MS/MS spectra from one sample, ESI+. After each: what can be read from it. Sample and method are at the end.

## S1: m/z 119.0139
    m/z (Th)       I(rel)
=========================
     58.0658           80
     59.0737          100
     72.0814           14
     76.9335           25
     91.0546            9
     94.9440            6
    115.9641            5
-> Unknown. Retention 345 s.

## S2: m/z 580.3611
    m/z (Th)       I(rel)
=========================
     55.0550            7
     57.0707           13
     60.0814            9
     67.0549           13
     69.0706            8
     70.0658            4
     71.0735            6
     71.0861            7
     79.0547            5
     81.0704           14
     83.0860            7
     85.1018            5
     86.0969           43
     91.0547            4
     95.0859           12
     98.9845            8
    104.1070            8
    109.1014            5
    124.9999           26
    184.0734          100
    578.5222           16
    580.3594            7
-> Likely formula C28H54NO9P ([M+H]+, ion C28H55NO9P+). Likely class: Glycerophospholipids. (p = 0.78). Retention 344 s.

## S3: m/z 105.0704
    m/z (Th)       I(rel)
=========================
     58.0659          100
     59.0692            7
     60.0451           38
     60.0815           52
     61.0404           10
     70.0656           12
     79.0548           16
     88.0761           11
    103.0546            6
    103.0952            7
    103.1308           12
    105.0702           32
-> Fragments with one fitting formula: 103.0546 C8H7+, 79.0548 C6H7+. Retention 344 s.

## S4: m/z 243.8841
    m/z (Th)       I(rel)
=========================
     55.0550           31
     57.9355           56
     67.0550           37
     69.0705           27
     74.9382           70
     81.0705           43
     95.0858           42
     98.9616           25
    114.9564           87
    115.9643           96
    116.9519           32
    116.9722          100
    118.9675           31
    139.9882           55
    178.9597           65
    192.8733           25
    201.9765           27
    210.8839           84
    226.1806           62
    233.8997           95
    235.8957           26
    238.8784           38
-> Reads as inorganic or metal-containing ion. (p = 0.80). Retention 343 s.

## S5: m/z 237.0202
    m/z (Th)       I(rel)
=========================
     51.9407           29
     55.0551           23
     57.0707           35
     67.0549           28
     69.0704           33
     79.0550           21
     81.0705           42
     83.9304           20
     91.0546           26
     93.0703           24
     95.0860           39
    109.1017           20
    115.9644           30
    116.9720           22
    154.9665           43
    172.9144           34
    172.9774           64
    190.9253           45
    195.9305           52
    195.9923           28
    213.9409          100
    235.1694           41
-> Reads as inorganic or metal-containing ion. A better scan would help confirm this. (p = 0.78). Retention 345 s.

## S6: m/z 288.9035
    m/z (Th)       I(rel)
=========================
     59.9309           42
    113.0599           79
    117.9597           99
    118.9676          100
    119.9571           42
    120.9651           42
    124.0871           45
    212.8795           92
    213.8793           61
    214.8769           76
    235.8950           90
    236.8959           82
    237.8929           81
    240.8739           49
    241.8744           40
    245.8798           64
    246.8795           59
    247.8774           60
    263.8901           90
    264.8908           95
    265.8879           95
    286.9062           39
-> Reads as inorganic or metal-containing ion. (p = 0.80). Retention 344 s.

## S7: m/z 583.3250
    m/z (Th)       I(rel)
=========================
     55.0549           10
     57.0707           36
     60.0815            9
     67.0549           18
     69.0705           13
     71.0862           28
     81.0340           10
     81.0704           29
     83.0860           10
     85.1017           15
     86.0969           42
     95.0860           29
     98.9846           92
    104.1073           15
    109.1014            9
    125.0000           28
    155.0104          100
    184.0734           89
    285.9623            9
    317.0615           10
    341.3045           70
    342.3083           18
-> Fragments with one fitting formula: 86.0969 C5H12N+, 81.0704 C6H9+, 57.0707 C4H9+. Retention 345 s.

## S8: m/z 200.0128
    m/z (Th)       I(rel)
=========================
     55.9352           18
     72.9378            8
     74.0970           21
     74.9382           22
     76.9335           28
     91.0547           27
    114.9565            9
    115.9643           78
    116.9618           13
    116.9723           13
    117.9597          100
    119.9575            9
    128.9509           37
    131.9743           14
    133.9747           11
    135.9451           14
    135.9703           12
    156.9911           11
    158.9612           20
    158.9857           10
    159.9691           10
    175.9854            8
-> Reads as inorganic or metal-containing ion. (p = 0.80). Retention 344 s.

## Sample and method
Organism or sample type: Mus musculus
MS platform: Q Exactive
This injection: extract: methanol-water (1:1); material: heart slices; latitude and longitude as deposited: 35.19 N, 97.44 W; method: C8 column, positive mode, Q Exactive
Dataset: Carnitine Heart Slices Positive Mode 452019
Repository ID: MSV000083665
